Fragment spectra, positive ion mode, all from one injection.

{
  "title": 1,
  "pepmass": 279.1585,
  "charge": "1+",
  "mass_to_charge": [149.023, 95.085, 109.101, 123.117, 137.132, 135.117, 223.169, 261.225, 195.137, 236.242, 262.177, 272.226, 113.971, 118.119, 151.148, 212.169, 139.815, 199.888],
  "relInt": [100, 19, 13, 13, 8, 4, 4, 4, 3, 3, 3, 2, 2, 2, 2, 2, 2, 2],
  "annotation": ["C8H5O3+", "C7H11+", "C8H13+", "C9H15+", "C10H17+", "", "", "", "", "", "", "", "", "", "", "", "", ""]
}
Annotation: C16H23O4+; most likely C16H22O4 as [M+H]+. No structure assigned. Class: Benzene and substituted derivatives. RT = 7.4 min.
Candidates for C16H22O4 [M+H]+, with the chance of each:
- Dibutyl phthalate, CCCCOC(=O)c1ccccc1C(=O)OCCCC (30%)
- Diisobutyl phthalate, CC(C)COC(=O)c1ccccc1C(=O)OCC(C)C (7%)
- MEHP, CCCCC(CC)COC(=O)c1ccccc1C(=O)O (5%)
- none of these (58%)

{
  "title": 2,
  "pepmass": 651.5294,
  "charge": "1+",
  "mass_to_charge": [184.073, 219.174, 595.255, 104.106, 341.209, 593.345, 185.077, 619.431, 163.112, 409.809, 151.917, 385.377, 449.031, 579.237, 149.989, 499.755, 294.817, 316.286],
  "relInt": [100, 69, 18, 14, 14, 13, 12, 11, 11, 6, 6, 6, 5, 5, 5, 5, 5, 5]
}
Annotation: Fragments with one fitting formula: 163.112 C11H15O+, 104.106 C5H14NO+. RT = 7.4 min

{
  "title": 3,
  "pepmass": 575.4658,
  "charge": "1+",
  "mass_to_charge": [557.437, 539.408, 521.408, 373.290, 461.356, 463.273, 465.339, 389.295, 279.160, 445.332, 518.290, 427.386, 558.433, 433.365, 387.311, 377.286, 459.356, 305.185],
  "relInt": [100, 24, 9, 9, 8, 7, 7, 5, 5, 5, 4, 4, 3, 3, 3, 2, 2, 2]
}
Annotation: Ion formula probably C36H63O5+. This scan alone may not settle the call. Some main peaks are unassigned, so the spectrum may be mixed. RT = 7.5 min

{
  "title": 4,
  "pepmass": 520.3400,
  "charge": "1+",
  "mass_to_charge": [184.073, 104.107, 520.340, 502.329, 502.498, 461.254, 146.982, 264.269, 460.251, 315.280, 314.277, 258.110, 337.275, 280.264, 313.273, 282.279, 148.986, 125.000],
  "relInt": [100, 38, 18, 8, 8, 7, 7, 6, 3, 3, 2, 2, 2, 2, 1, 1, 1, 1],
  "annotation": ["C5H15NO4P+", "C5H14NO+", "C26H51NO7P+ precursor", "C26H49NO6P+ (H2O lost)", "", "", "", "C18H34N+", "", "", "", "", "", "", "", "", "", ""]
}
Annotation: C26H51NO7P+; most likely C26H50NO7P as [M+H]+. No structure assigned. Class: Glycerophospholipids. RT = 7.5 min

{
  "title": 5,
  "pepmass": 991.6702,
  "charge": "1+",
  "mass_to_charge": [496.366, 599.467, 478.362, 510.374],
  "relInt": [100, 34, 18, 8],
  "annotation": ["", "C30H69N2O5P2+", "", "C36H48NO+"]
}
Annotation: Composition C48H101N2O14P2+; not identified further. This scan alone may not settle the call. RT = 7.6 min

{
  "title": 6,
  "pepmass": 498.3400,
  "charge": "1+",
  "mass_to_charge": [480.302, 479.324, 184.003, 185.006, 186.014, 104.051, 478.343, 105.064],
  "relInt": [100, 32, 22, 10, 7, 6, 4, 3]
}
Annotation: Ion formula probably C27H48NO7+. This scan alone may not settle the call. Some main peaks are unassigned, so the spectrum may be mixed. RT = 7.7 min

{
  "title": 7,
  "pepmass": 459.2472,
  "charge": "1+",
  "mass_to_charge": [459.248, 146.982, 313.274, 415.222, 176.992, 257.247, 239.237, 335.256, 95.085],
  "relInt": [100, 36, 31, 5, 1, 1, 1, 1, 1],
  "annotation": ["C21H41NaO7P+ precursor", "C2H5NaO4P+", "C19H37O3+", "C19H37NaO6P+ (C2H4O lost)", "", "", "", "", ""]
}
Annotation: [M+Na]+ of C21H41O7P; a weak lead is C=COP(=O)(O)OCC(O)COC(=O)CCCCCCCCCCCCCCC or something close to it. Class: Glycerophospholipids. RT = 7.7 min.
Candidates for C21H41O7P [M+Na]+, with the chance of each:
- C=COP(=O)(O)OCC(O)COC(=O)CCCCCCCCCCCCCCC (25%)
- CCCCCCCCCCCCCCCC(=O)OCC(O)COP1(=O)OCCO1 (in silico) (10%)
- none of these (65%)

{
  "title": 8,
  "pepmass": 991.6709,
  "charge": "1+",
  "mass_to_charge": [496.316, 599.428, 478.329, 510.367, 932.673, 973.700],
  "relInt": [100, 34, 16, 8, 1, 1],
  "annotation": ["", "C30H64O9P+", "C24H49NO6P+", "", "", ""]
}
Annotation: Composition C48H101N2O14P2+; not identified further. This scan alone may not settle the call. RT = 7.7 min

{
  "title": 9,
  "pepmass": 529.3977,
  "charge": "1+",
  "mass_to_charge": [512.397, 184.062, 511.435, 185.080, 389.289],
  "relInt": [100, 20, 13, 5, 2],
  "annotation": ["C32H52N2O3+•", "", "", "C9H13O4+", ""]
}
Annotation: Ion formula probably C32H53N2O4+. This scan alone may not settle the call. RT = 7.8 min

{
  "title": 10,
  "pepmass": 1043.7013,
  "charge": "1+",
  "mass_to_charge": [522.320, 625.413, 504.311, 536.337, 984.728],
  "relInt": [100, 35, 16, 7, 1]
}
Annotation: Ion formula probably C52H105N2O14P2+. This scan alone may not settle the call. Some main peaks are unassigned, so the spectrum may be mixed. RT = 7.9 min

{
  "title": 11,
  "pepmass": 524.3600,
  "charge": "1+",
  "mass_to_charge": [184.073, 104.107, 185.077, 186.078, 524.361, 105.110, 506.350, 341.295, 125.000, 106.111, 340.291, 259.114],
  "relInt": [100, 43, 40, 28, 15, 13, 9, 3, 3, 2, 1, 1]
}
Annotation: Ion formula probably C26H53NO7P+. The selected precursor is its M+2 isotope peak. RT = 7.9 min

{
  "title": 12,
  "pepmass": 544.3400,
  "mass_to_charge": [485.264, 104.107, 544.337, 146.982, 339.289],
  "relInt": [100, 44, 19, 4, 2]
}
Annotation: Ion formula probably C28H51NO7P+. RT = 7.9 min

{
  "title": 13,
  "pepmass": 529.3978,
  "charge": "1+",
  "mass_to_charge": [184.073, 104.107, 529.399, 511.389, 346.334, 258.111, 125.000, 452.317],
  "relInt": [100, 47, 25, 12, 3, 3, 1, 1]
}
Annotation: Tentative formulas, best first: C32H53N2O4+ 0.76. If right, neutral C32H52N2O4, [M+H]+. Under C32H53N2O4+: main product ions: 511.389 C32H51N2O3+, 104.107 C5H14NO+. Neutral losses: H2O to 511.389. RT = 8.0 min

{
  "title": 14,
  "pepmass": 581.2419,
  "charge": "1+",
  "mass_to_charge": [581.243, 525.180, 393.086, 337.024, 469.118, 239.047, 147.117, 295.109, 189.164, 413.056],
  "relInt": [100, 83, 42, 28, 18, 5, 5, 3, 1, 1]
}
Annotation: Tentative formulas, best first: C29H43O8P2+ 0.22. Neutral losses: C4H8 to 525.180. Fragments with one fitting formula: 147.117 C11H15+. RT = 8.0 min

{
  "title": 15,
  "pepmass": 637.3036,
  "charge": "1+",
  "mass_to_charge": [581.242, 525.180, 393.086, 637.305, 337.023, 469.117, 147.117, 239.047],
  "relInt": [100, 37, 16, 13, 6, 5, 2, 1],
  "annotation": ["C29H43O8P2+ (C4H8 lost)", "C25H35O8P2+", "C15H23O8P2+", "C33H51O8P2+ precursor", "C11H15O8P2+", "C21H27O8P2+", "", ""]
}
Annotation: Ion formula probably C33H51O8P2+. Another ion of the same compound would help confirm this. RT = 8.1 min

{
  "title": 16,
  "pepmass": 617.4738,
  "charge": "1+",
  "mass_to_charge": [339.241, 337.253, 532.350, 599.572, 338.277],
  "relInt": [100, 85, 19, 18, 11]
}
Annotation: Ion formula probably C36H66NaO6+. This scan alone may not settle the call. RT = 8.2 min

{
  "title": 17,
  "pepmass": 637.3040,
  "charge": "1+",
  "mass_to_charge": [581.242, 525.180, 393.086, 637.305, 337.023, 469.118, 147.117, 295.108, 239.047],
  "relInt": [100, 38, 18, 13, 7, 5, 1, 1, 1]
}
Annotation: Tentative formulas, best first: C27H50NaO15+ 0.40. Neutral losses: C4H8 to 581.242. RT = 8.3 min

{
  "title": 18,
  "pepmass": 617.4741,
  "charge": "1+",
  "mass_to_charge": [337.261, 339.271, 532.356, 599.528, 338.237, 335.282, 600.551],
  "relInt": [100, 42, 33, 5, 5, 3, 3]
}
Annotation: Ion formula probably C36H66NaO6+. This scan alone may not settle the call. RT = 8.3 min

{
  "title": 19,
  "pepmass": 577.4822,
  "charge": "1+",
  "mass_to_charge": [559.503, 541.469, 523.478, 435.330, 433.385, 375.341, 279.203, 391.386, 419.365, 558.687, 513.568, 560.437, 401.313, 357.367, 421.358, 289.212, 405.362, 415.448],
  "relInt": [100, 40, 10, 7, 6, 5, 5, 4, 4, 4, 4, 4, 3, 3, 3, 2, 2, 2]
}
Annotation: Composition C36H65O5+; not identified further. This scan alone may not settle the call. Some main peaks are unassigned, so the spectrum may be mixed. RT = 8.4 min

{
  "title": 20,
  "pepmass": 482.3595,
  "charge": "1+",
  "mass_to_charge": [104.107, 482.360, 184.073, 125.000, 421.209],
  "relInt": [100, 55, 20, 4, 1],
  "annotation": ["C5H14NO+", "C24H53NO6P+ precursor", "C5H15NO4P+", "", ""]
}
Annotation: Likely the lipid LPC O-16:0 (C24H52NO6P, [M+H]+). RT = 8.4 min

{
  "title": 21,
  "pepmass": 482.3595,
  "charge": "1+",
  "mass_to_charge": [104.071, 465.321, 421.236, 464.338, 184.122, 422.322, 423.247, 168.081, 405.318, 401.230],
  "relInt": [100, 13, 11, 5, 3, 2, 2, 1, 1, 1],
  "annotation": ["C4H10NO2+", "", "", "", "", "", "", "", "", ""]
}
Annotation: Likely the lipid LPC O-16:0 (C24H52NO6P, [M+H]+). This scan alone may not settle the call. RT = 8.4 min

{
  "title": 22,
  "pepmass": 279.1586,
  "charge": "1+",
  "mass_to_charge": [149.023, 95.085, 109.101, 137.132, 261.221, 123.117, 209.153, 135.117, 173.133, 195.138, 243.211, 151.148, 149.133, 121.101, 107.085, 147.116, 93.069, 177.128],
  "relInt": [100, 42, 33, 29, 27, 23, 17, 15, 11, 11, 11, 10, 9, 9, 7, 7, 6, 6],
  "annotation": ["C8H5O3+", "C7H11+", "C8H13+", "C10H17+", "", "C9H15+", "C13H21O2+ (C3H2O2 lost)", "C10H15+", "C13H17+", "C12H19O2+ (C4H4O2 lost)", "", "C11H19+", "C11H17+", "C9H13+", "C8H11+", "C11H15+", "C7H9+", "C12H17O+"]
}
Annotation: C16H23O4+; most likely C16H22O4 as [M+H]+. No structure assigned. Class: Benzene and substituted derivatives. RT = 8.4 min.
Candidates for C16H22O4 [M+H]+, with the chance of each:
- Dibutyl phthalate, CCCCOC(=O)c1ccccc1C(=O)OCCCC (30%)
- Diisobutyl phthalate, CC(C)COC(=O)c1ccccc1C(=O)OCC(C)C (10%)
- MEHP, CCCCC(CC)COC(=O)c1ccccc1C(=O)O (4%)
- none of these (56%)

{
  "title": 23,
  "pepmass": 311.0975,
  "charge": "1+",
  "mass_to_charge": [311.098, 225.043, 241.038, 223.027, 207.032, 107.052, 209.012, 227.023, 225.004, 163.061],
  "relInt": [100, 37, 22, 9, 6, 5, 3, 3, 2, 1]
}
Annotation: Reads as siloxane background ion. RT = 8.5 min

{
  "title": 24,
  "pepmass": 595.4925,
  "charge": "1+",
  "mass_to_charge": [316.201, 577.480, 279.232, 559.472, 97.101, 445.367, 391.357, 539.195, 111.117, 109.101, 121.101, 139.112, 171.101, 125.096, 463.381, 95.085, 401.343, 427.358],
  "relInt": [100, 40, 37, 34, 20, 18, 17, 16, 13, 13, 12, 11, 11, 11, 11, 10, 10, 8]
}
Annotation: Ion formula probably C36H67O6+. Another ion of the same compound would help confirm this. RT = 8.6 min

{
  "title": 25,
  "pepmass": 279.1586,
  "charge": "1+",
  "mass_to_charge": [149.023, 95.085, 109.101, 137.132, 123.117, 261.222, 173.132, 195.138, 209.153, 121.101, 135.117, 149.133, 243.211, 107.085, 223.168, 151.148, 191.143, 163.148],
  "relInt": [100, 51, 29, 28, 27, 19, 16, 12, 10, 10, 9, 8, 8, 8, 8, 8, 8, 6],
  "annotation": ["C8H5O3+", "C7H11+", "C8H13+", "C10H17+", "C9H15+", "", "C13H17+", "C12H19O2+ (C4H4O2 lost)", "C13H21O2+ (C3H2O2 lost)", "C9H13+", "C10H15+", "C11H17+", "", "C8H11+", "C14H23O2+ (C2O2 lost)", "C11H19+", "C13H19O+ (C3H4O3 lost)", "C12H19+"]
}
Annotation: C16H23O4+; most likely C16H22O4 as [M+H]+. No structure assigned. Class: Benzene and substituted derivatives. RT = 8.7 min.
Candidates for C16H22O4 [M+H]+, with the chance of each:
- Dibutyl phthalate, CCCCOC(=O)c1ccccc1C(=O)OCCCC (30%)
- Diisobutyl phthalate, CC(C)COC(=O)c1ccccc1C(=O)OCC(C)C (10%)
- MEHP, CCCCC(CC)COC(=O)c1ccccc1C(=O)O (4%)
- none of these (56%)

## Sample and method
Source: Homo sapiens
Mass spectrometer: LTQ Velos ETD
Study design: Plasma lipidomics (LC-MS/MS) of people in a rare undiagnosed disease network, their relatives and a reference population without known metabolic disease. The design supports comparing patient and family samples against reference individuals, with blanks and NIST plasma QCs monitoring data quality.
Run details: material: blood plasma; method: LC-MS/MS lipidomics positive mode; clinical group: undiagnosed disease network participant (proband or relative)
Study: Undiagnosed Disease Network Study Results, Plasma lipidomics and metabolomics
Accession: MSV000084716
